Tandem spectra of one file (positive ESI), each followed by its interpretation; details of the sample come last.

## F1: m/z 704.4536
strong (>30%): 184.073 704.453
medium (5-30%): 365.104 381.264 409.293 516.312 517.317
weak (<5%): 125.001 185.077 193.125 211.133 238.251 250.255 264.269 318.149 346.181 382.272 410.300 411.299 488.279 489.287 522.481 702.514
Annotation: Candidate ion formulas, none certain: C36H67NO10P+ 0.34. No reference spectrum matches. tR 576 s.

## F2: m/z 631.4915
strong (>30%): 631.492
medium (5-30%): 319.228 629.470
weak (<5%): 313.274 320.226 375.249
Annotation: The ion is C37H68NaO6+. tR 635 s.
Peaks:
m/z 313.274 C19H37O3+
m/z 375.249 C21H36NaO4+
m/z 631.492 precursor

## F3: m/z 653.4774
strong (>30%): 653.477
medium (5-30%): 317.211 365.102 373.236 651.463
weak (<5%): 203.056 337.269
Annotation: Tentative composition C39H66NaO6+. tR 611 s.

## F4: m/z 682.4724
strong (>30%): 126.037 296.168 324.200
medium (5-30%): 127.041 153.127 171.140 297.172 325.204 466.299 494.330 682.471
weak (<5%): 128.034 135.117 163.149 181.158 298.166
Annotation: Candidate ion formulas, none certain: C38H68NO7S+ 0.61. If right, neutral C38H67NO7S, [M+H]+. Assuming C38H68NO7S+: fragments: 494.330 C28H48NO4S+, 466.299 C26H44NO4S+, 171.140 C10H19O2+, 153.127 C10H17O+, 135.117 C10H15+, 128.034 C5H6NO3+, 126.037 C6H8NS+. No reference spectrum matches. tR 573 s.

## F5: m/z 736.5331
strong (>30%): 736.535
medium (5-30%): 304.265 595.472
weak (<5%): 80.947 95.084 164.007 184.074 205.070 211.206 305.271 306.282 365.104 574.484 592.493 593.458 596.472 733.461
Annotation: Likely formula C42H74NO7P ([M+H]+, ion C42H75NO7P+). A better scan would help confirm this. tR 575 s.
Peaks:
m/z 95.084 C7H11+
m/z 184.074 C5H15NO4P+
m/z 211.206 C14H27O+
m/z 304.265 C20H34NO+
m/z 306.282 C20H36NO+
m/z 574.484 C36H64NO4+
m/z 736.535 precursor

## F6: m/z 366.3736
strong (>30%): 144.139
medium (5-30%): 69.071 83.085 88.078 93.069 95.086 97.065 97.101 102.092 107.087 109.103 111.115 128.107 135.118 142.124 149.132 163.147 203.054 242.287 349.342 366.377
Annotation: Likely formula C24H47NO ([M+H]+, ion C24H48NO+). tR 595 s.
Peaks:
m/z 69.071 C5H9+
m/z 83.085 C6H11+
m/z 93.069 C7H9+
m/z 95.086 C7H11+
m/z 97.065 C6H9O+
m/z 97.101 C7H13+
m/z 102.092 C5H12NO+
m/z 107.087 C8H11+
m/z 128.107 C7H14NO+
m/z 135.118 C10H15+
m/z 142.124 C8H16NO+
m/z 144.139 C8H18NO+
m/z 149.132 C11H17+
m/z 242.287 C16H36N+
m/z 366.377 precursor

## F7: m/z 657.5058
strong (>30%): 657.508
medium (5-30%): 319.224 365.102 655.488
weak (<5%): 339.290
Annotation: Tentative composition C39H70NaO6+. tR 643 s.
Peaks:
m/z 319.224 C18H32NaO3+
m/z 657.508 precursor

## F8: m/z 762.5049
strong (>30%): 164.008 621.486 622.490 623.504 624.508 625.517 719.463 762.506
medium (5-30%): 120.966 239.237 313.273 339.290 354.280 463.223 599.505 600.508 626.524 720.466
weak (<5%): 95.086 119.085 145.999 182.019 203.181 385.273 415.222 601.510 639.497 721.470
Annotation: The ion is C41H74NNaO8P+. Class: Glycerophospholipids. tR 729 s.
Peaks:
m/z 95.086 C7H11+
m/z 145.999 C2H6NNaO3P+
m/z 164.008 C2H8NNaO4P+
m/z 239.237 C16H31O+
m/z 313.273 C19H37O3+
m/z 463.223 C23H37NaO6P+
m/z 621.486 C39H66NaO4+
m/z 719.463 C39H69NaO8P+ (C2H5N lost)
m/z 762.506 precursor

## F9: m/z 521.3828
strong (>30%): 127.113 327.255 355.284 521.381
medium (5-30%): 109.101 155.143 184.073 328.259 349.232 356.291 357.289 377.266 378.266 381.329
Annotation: Candidate ion formulas, none certain: C26H53N2O8+ 0.13. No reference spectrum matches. tR 620 s.

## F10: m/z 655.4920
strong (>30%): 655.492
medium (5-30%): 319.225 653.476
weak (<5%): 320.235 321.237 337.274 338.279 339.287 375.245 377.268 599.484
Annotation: Tentative composition C39H68NaO6+. tR 619 s.
Peaks:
m/z 339.287 C19H40NaO3+
m/z 655.492 precursor

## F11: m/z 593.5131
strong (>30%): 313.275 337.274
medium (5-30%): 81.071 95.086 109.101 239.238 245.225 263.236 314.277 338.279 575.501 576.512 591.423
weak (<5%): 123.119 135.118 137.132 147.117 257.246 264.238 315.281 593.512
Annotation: Tentative composition C37H69O5+. tR 612 s.
Peaks:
m/z 81.071 C6H9+
m/z 95.086 C7H11+
m/z 109.101 C8H13+
m/z 147.117 C11H15+
m/z 239.238 C16H31O+
m/z 245.225 C18H29+
m/z 257.246 C16H33O2+
m/z 263.236 C18H31O+
m/z 313.275 C19H37O3+
m/z 337.274 C21H37O3+
m/z 575.501 C37H67O4+ (H2O lost)
m/z 593.512 precursor

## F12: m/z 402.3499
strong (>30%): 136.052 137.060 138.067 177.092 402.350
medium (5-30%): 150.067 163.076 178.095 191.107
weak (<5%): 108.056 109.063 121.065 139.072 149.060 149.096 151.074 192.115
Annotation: Candidate ion formulas, none certain: C25H44N3O+ 0.21. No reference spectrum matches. tR 612 s.

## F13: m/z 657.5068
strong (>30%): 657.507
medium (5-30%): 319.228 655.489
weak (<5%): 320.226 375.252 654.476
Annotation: Tentative composition C39H70NaO6+. A better scan would help confirm this. tR 641 s.

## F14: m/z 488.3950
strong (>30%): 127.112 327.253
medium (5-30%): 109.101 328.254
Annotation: Tentative composition C27H54NO6+. tR 596 s.
Peaks:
m/z 109.101 C8H13+
m/z 127.112 C8H15O+
m/z 327.253 C19H35O4+

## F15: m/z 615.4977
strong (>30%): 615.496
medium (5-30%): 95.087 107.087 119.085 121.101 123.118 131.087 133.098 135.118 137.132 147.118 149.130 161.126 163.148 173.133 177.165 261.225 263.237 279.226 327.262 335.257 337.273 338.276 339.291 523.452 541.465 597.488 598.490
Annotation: Tentative composition C39H67O5+. tR 607 s.
Peaks:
m/z 95.087 C7H11+
m/z 107.087 C8H11+
m/z 119.085 C9H11+
m/z 121.101 C9H13+
m/z 123.118 C9H15+
m/z 131.087 C10H11+
m/z 135.118 C10H15+
m/z 137.132 C10H17+
m/z 147.118 C11H15+
m/z 163.148 C12H19+
m/z 173.133 C13H17+
m/z 177.165 C13H21+
m/z 261.225 C18H29O+
m/z 263.237 C18H31O+
m/z 335.257 C21H35O3+
m/z 337.273 C21H37O3+
m/z 339.291 C21H39O3+
m/z 523.452 C36H59O2+ (C3H8O3 lost)
m/z 541.465 C36H61O3+ (C3H6O2 lost)
m/z 597.488 C39H65O4+ (H2O lost)
m/z 615.496 precursor

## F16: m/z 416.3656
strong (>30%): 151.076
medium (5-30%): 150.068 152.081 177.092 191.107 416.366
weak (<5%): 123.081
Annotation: Candidate ion formulas, none certain: C26H46N3O+ 0.64. If right, neutral C26H45N3O, [M+H]+. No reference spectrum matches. tR 628 s.

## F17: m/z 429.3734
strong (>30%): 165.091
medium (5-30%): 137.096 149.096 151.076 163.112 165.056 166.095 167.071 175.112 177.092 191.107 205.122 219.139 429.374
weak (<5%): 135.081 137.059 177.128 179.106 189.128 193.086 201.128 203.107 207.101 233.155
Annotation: Tentative composition C29H49O2+. tR 618 s.
Peaks:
m/z 137.059 C8H9O2+
m/z 137.096 C9H13O+
m/z 149.096 C10H13O+
m/z 151.076 C9H11O2+
m/z 163.112 C11H15O+
m/z 165.091 C10H13O2+
m/z 175.112 C12H15O+
m/z 177.092 C11H13O2+
m/z 191.107 C12H15O2+
m/z 203.107 C13H15O2+
m/z 205.122 C13H17O2+
m/z 219.139 C14H19O2+
m/z 429.374 precursor
Chance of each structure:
Cc1c(C)c2c(c(C)c1O)C=CC(C)(CCCC(C)CCCC(C)CCCC(C)C)O2 as [M+H]+ (30%)
Tocopherylquinone, CC1=C(C)C(=O)C(CCC(C)(O)CCCC(C)CCCC(C)CCCC(C)C)=C(C)C1=O as [M+H-H2O]+ (7%)
none of these (63%)

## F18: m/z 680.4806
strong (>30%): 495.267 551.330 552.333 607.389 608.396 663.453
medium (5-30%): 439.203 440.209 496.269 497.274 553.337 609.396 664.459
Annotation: Likely Tris(2,4-di-tert-butylphenyl)phosphate, CC(C)(C)c1ccc(OP(=O)(Oc2ccc(C(C)(C)C)cc2C(C)(C)C)Oc2ccc(C(C)(C)C)cc2C(C)(C)C)c(C(C)(C)C)c1 (C42H63O4P, [M+NH4]+). tR 688 s.
Peaks:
m/z 439.203 C26H32O4P+
m/z 495.267 C30H40O4P+
m/z 551.330 C34H48O4P+
m/z 607.389 C38H56O4P+ (C4H11N lost)
m/z 663.453 C42H64O4P+ (NH3 lost)
Chance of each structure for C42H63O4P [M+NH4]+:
Tris(2,4-di-tert-butylphenyl)phosphate, CC(C)(C)c1ccc(OP(=O)(Oc2ccc(C(C)(C)C)cc2C(C)(C)C)Oc2ccc(C(C)(C)C)cc2C(C)(C)C)c(C(C)(C)C)c1 (80%)
none of these (20%)

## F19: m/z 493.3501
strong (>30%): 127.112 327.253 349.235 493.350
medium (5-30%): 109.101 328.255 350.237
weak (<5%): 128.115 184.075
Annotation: Tentative composition C27H50NaO6+. tR 595 s.
Peaks:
m/z 127.112 C8H15O+
m/z 349.235 C19H34NaO4+
m/z 493.350 precursor

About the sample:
Source given for the study: food metagenome
Instrument: maXis
Preparation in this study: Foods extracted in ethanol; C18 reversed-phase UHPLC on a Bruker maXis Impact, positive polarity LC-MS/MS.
Dose: 1x dilution
Method: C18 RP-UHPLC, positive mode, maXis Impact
Material: food
Extract: ethanol
Data set: FOOD Project - Plate 1
Repository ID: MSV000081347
